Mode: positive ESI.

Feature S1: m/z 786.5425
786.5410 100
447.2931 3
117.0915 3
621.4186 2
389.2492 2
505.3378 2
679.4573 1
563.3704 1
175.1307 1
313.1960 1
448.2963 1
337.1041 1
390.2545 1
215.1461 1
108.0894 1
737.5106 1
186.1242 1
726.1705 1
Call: Probably PC O-36:6, C44H78NO7P, as [M+Na]+. This ion alone may not settle the call. Retention time: 9.5 min.
Assigned peaks: 117.0915 = C6H13O2+; 186.1242 = C11H17NNa+; 786.5410 = precursor

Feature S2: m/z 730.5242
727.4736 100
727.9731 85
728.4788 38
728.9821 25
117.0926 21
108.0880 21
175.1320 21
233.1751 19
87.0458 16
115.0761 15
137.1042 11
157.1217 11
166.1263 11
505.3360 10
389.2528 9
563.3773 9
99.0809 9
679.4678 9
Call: Ion formula probably C36H76NO13+. Some main peaks are unassigned, so the spectrum may be mixed. Retention time: 9.6 min.

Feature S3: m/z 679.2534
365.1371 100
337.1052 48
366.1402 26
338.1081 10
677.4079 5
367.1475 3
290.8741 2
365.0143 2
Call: Tentative formulas, best first: C33H43O15+ (score 0.09, explains 89%). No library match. Retention time: 9.7 min.

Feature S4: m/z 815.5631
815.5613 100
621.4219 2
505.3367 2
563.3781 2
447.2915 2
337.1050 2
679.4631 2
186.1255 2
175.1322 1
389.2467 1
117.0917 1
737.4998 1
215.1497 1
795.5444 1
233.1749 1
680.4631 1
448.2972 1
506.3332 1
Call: Ion formula probably C46H81NaO8P+. This ion alone may not settle the call. Retention time: 9.8 min.
Assigned peaks: 117.0917 = C6H13O2+; 175.1322 = C9H19O3+; 233.1749 = C12H25O4+; 505.3367 = C28H51NaO4P+; 815.5613 = precursor

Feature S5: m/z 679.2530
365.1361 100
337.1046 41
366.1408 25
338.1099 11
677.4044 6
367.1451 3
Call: Tentative formulas, best first: C40H39O10+ (score 0.16, explains 91%). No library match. Retention time: 10.2 min.

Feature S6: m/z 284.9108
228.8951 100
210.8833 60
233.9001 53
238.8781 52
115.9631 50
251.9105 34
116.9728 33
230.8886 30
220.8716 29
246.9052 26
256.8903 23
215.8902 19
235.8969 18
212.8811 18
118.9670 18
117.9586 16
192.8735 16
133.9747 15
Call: Reads as inorganic or metal-containing ion. Retention time: 10.4 min.

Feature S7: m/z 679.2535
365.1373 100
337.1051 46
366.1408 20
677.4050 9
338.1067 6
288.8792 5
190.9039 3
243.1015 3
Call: Tentative formulas, best first: C40H39O10+ (score 0.29, explains 79%). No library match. Retention time: 10.8 min.

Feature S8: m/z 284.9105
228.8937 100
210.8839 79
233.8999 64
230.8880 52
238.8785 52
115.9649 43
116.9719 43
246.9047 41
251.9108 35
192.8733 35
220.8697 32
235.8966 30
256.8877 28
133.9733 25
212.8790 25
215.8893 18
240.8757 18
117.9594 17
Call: Reads as inorganic or metal-containing ion. Retention time: 10.9 min.

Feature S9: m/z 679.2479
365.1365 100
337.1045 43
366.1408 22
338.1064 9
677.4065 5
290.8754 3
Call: Tentative formulas, best first: C29H43O18+ (score 0.27, explains 86%); C33H40N2NaO12+ (score 0.11, explains 86%). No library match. Retention time: 11.0 min.

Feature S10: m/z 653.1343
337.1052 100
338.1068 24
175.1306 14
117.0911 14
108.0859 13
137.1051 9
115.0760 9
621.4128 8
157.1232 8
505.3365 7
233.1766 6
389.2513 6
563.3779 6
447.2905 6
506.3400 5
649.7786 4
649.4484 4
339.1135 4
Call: Formula: undetermined. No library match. Retention time: 11.1 min.

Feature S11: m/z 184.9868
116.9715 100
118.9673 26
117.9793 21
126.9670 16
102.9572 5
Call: Reads as inorganic or metal-containing ion. Retention time: 11.2 min.

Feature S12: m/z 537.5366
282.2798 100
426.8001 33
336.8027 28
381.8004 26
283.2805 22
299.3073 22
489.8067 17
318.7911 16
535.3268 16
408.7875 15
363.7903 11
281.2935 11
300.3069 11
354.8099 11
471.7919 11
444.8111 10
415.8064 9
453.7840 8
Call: Tentatively N-[2-(hexadecanoylamino)ethyl]hexadecanamide, CCCCCCCCCCCCCCCC(=O)NCCNC(=O)CCCCCCCCCCCCCCC or a related isomer (C34H68N2O2, [M+H]+). Some main peaks are unassigned, so the spectrum may be mixed. Retention time: 11.3 min.

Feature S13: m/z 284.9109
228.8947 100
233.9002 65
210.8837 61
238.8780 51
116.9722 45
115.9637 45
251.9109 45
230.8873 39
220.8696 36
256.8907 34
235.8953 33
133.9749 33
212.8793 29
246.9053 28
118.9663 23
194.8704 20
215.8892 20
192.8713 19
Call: Reads as inorganic or metal-containing ion. Retention time: 11.5 min.

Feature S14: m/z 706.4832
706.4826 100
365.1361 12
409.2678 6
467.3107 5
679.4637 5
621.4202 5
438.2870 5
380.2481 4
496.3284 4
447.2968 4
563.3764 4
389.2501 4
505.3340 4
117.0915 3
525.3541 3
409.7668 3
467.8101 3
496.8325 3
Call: Tentative formulas, best first: C40H69NO7P+ (score 0.21, explains 80%). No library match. Retention time: 11.7 min.

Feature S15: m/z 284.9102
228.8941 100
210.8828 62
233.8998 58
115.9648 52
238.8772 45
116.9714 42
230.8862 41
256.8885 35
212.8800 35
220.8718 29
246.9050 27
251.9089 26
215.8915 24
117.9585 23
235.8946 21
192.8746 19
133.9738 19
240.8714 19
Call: Reads as inorganic or metal-containing ion. Retention time: 12.0 min.

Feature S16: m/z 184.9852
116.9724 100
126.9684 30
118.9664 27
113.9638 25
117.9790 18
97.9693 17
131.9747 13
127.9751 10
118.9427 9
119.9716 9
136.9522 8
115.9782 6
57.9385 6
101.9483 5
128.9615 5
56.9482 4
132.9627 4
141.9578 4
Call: Reads as inorganic or metal-containing ion. Retention time: 12.2 min.

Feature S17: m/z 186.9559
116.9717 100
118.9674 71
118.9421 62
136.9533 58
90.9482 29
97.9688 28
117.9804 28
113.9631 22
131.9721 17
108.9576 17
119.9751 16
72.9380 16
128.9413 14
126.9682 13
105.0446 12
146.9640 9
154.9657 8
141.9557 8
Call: Reads as inorganic or metal-containing ion. Retention time: 12.4 min.

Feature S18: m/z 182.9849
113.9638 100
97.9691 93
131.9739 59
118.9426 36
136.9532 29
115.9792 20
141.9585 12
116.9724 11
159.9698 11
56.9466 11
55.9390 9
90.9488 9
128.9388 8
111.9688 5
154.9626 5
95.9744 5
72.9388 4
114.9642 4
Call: Reads as inorganic or metal-containing ion. Retention time: 12.4 min.

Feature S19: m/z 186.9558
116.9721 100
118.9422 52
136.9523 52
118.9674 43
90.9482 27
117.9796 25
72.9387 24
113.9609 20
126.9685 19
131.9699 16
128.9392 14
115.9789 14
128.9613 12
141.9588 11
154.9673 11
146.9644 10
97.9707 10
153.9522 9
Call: Reads as inorganic or metal-containing ion. Retention time: 12.5 min.

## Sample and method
Source: Homo sapiens
MS platform: maXis
Preparation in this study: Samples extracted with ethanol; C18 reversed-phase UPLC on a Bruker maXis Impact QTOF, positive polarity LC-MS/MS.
Method: C18 RP-UPLC maXis Impact positive mode
Clinical group: healthy late preterm infant
Material: skin swab
